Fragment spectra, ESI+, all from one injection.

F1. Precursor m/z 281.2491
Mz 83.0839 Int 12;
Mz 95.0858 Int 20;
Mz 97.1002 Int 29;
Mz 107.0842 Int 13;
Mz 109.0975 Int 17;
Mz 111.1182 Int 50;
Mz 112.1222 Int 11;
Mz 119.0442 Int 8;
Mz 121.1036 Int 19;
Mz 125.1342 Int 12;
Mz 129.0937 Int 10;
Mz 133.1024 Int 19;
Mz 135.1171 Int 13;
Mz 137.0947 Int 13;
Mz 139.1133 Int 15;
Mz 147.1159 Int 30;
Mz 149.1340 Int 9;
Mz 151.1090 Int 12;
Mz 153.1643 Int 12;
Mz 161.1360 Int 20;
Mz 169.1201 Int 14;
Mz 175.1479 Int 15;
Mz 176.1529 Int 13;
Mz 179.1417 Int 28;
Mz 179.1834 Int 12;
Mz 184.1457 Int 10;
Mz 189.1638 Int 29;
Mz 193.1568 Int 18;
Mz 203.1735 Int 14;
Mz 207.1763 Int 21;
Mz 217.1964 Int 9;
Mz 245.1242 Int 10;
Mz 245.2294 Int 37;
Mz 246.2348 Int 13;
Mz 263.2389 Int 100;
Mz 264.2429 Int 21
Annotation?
Ion formula C18H33O2+; adduct and structure open. Retention time: 431 s.

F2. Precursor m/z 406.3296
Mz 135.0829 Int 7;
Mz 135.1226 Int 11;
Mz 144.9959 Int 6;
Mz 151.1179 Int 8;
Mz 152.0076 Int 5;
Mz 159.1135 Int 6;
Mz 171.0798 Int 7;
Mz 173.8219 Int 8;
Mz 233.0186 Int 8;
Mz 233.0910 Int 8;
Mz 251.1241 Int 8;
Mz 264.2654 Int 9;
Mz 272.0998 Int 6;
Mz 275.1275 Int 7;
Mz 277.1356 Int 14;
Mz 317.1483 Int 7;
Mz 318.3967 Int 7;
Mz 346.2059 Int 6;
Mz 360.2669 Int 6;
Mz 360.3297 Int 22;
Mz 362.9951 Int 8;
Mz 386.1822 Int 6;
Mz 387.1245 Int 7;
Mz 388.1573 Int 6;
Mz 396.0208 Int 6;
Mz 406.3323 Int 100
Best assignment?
Ion formula probably C25H44NO3+. A better scan would help confirm this. Retention time: 456 s.

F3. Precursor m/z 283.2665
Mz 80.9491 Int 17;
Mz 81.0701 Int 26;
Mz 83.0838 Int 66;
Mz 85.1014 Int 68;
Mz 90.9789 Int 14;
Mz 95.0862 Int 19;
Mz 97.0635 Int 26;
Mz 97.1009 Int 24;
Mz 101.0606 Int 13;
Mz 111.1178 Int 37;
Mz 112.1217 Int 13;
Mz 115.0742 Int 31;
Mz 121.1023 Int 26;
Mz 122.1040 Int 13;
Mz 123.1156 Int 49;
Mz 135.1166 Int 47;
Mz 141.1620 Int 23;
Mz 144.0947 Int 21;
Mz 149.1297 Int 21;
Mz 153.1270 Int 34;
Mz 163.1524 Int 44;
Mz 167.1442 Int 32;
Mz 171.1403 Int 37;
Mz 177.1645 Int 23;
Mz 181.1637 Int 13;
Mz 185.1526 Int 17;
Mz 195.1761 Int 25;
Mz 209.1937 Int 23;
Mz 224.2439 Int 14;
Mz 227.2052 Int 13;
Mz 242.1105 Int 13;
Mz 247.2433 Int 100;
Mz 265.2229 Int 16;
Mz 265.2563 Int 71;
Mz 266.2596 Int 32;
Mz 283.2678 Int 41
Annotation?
Mass differences fit H2O to 265.2563, C4H8 to 227.2052. Small ions: 167.1442 C11H19O+, 81.0701 C6H9+. No confident formula. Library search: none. Retention time: 459 s.

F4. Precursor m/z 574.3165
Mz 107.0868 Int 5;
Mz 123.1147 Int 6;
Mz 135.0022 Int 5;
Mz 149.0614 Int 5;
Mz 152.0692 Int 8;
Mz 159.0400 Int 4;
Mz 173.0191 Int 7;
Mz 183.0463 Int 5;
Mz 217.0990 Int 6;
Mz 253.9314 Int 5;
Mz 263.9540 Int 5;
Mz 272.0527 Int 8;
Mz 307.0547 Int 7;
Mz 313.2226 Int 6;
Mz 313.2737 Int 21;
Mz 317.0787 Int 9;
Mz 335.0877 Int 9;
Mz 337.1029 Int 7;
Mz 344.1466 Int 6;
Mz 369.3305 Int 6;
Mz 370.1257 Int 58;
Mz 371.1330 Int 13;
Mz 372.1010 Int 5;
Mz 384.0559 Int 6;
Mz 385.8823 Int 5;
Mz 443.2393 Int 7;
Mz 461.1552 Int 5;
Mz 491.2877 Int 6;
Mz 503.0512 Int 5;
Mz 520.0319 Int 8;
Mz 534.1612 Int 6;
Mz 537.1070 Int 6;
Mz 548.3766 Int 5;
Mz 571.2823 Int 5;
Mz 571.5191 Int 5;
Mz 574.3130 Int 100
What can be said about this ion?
Small ions: 107.0868 C8H11+. Ranked ion formulas (unconfirmed): C28H49NO9P+ (79% of fragment height). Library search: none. Retention time: 414 s.

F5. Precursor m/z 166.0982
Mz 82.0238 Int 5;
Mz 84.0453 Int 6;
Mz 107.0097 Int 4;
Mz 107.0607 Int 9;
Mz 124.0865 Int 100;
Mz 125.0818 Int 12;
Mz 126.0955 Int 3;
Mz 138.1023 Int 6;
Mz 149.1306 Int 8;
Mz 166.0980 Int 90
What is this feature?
Ion C8H12N3O+, likely [M+H]+ of C8H11N3O; structure open. Retention time: 454 s.
Assigned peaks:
  84.0453 = C4H6NO+ loss of C4H6N2
  107.0607 = C6H7N2+ loss of C2H5NO
  124.0865 = C6H10N3+ loss of C2H2O
  138.1023 = C7H12N3+ loss of CO
  166.0980 = precursor
Candidates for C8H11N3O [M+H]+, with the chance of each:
  N-(2,4-diaminophenyl)acetamide, CC(=O)Nc1ccc(N)cc1N, p=6%
  CC(=O)Nc1ccc(C)c(N)n1 (in silico), p=5%
  CC(=O)Nc1nc(N)ccc1C (in silico), p=4%
  CC(=O)Nc1cc(C)cc(N)n1 (in silico), p=4%
  not listed, p=81%

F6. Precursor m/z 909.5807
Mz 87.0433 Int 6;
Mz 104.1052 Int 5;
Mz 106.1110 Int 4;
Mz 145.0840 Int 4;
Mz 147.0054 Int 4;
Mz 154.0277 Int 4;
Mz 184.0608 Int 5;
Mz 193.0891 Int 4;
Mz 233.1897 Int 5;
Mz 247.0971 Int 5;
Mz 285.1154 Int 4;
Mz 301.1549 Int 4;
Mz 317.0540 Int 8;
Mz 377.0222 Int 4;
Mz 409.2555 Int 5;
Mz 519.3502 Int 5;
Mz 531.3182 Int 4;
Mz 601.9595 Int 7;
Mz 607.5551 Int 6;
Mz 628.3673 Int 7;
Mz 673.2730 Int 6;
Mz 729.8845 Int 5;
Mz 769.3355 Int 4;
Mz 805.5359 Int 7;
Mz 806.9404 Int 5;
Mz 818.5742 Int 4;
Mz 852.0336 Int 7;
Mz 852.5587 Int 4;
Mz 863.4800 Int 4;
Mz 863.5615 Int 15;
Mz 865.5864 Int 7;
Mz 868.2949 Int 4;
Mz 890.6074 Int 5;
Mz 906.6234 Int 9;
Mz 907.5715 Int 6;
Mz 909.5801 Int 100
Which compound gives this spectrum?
Mass differences fit CO2 to 865.5864. Small ions: 87.0433 C4H7O2+. No confident formula. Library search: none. Retention time: 417 s.

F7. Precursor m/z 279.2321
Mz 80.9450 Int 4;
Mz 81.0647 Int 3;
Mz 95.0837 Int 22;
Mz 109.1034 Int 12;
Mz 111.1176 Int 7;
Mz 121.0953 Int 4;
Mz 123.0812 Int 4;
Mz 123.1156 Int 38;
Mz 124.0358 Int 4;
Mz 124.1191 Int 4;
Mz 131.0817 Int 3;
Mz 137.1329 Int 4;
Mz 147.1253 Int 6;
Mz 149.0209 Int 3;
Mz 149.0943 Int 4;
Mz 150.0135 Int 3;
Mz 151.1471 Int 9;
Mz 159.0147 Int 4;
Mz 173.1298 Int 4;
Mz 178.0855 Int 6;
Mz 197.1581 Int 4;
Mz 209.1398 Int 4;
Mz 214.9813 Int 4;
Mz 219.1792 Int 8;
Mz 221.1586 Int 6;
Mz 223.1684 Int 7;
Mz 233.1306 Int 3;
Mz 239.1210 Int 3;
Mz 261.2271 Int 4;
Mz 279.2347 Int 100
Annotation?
Mass differences fit C4H8 to 223.1684. Small ions: 137.1329 C10H17+, 123.0812 C8H11O+, 111.1176 C8H15+. No confident formula. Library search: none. Retention time: 408 s.

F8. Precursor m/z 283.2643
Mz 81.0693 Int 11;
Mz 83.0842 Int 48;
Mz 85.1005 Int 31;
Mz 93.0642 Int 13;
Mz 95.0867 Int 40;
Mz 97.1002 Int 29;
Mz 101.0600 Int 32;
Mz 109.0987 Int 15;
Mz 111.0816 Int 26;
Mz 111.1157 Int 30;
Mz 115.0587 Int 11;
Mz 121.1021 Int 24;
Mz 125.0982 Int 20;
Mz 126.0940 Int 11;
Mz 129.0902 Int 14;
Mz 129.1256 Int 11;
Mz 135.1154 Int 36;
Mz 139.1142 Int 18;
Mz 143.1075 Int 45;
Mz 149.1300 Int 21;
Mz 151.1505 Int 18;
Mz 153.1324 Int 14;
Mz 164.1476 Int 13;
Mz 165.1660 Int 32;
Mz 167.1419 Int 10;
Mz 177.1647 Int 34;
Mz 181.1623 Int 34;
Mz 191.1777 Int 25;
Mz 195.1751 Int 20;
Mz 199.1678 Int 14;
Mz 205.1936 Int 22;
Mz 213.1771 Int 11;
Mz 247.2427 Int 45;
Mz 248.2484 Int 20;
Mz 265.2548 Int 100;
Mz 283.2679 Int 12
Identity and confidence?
Ion C18H35O2+, likely [M+H]+ of C18H34O2; structure open. Retention time: 455 s.
Assigned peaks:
  81.0693 = C6H9+
  85.1005 = C6H13+ loss of C12H22O2
  95.0867 = C7H11+ loss of C11H24O2
  97.1002 = C7H13+ loss of C11H22O2
  101.0600 = C5H9O2+ loss of C13H26
  111.0816 = C7H11O+ loss of C11H24O
  111.1157 = C8H15+ loss of C10H20O2
  121.1021 = C9H13+ loss of C9H22O2
  129.0902 = C7H13O2+ loss of C11H22
  143.1075 = C8H15O2+ loss of C10H20
  167.1419 = C11H19O+ loss of C7H16O
  195.1751 = C13H23O+ loss of C5H12O
  199.1678 = C12H23O2+ loss of C6H12
  205.1936 = C15H25+ loss of C3H10O2
  247.2427 = C18H31+ loss of 2 H2O
  265.2548 = C18H33O+ loss of H2O

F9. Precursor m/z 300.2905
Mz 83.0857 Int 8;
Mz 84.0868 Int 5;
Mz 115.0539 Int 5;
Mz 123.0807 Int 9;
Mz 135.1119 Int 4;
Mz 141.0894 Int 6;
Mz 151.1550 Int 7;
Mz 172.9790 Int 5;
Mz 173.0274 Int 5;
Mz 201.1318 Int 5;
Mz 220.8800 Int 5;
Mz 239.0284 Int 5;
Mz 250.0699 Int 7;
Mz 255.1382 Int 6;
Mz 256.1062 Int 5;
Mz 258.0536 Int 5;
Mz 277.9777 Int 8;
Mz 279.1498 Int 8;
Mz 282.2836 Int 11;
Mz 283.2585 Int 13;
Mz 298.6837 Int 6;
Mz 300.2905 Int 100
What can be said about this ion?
Ion formula C18H38NO2+; adduct and structure open. Retention time: 398 s.

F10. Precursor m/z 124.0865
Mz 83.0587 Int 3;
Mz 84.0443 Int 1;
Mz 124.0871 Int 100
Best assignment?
Ion formula C6H10N3+; adduct and structure open. A better scan would help confirm this. Retention time: 453 s.

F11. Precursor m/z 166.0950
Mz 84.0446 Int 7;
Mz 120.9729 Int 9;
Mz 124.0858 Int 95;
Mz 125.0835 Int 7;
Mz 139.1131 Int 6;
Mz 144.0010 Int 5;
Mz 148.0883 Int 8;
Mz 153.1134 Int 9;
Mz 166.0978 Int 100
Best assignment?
Ion C8H12N3O+, likely [M+H]+ of C8H11N3O; structure open. Retention time: 447 s.
Assigned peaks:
  84.0446 = C4H6NO+ loss of C4H6N2
  124.0858 = C6H10N3+ loss of C2H2O
  148.0883 = C8H10N3+ loss of H2O
  166.0978 = precursor
Candidates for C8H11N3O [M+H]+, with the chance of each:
  CC(=O)Nc1ccc(C)c(N)n1 (in silico), p=8%
  CC(=O)Nc1cc(C)cc(N)n1 (in silico), p=4%
  CC(=O)Nc1nc(N)ccc1C (in silico), p=3%
  not listed, p=85%

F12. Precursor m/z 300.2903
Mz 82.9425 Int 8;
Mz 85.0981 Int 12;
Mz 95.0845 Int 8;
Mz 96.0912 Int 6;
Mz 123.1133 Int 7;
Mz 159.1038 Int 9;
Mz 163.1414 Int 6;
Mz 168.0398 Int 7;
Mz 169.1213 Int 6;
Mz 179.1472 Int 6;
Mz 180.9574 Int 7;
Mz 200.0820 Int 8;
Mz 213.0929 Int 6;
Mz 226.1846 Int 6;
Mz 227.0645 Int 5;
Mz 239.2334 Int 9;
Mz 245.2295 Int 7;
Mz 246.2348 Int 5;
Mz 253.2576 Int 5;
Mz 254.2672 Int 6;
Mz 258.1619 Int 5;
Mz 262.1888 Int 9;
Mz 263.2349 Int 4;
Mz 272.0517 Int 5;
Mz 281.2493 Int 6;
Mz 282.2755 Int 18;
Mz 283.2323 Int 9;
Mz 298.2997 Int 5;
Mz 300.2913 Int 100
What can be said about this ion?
Ion formula probably C18H38NO2+. Retention time: 397 s.

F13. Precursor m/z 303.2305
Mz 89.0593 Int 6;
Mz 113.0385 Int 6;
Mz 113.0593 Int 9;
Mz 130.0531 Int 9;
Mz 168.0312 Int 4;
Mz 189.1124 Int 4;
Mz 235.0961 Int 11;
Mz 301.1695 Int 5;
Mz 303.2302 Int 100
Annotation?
Ion formula probably C20H31O2+. A better scan would help confirm this. Retention time: 429 s.

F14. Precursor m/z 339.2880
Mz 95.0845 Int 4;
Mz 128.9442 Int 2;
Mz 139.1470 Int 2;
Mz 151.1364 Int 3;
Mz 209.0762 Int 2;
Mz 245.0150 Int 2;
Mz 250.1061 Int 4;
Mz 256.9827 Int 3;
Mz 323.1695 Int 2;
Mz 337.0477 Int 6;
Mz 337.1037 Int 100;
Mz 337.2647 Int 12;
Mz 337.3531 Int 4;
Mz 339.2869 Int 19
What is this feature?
Ion formula probably C21H39O3+. A better scan would help confirm this. Much of the strong signal is not assigned to this ion. Retention time: 444 s.

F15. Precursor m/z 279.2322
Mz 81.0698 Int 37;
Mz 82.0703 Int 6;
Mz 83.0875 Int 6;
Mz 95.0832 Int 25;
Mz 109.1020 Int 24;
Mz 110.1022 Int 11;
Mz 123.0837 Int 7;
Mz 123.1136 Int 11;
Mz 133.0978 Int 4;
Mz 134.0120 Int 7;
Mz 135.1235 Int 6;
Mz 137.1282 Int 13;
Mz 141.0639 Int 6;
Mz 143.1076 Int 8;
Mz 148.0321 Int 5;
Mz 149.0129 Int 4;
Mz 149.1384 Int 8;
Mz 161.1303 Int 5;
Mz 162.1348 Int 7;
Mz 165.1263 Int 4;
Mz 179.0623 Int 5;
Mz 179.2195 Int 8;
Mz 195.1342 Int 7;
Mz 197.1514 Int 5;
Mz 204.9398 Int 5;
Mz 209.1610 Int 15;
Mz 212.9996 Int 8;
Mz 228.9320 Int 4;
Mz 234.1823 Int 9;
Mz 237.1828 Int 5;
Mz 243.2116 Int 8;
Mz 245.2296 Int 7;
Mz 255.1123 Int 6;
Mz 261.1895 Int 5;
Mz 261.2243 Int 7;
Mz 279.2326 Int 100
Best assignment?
Ion formula C18H31O2+; adduct and structure open. Retention time: 407 s.

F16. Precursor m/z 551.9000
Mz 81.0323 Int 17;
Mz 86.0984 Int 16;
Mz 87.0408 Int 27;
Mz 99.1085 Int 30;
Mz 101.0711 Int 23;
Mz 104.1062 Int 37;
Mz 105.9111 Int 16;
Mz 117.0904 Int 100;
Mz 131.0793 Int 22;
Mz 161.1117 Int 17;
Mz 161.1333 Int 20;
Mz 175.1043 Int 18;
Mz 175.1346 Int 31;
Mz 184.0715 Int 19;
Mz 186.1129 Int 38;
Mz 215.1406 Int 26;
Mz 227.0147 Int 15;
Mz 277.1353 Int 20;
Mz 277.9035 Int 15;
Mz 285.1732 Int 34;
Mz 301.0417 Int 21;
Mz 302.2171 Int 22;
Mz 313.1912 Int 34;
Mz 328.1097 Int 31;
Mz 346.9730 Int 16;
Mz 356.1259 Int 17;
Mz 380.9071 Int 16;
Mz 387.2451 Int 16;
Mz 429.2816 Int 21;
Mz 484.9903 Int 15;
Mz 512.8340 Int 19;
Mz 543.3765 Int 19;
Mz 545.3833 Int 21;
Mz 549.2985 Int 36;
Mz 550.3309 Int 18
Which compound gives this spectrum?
Small ions: 161.1333 C12H17+, 104.1062 C5H14NO+, 101.0711 C4H9N2O+. Possible markers: 104.1062 (choline). No confident formula. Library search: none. Retention time: 410 s.

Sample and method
Sample origin: Homo sapiens
Mass spectrometer: impact
Extract: ethanol-water (9:1)
Material: feces
Clinical group: healthy
Method: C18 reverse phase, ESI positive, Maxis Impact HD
Time: day 18
Data set: Malawi Legume Study
Keywords: Stool, metabolomics
Repository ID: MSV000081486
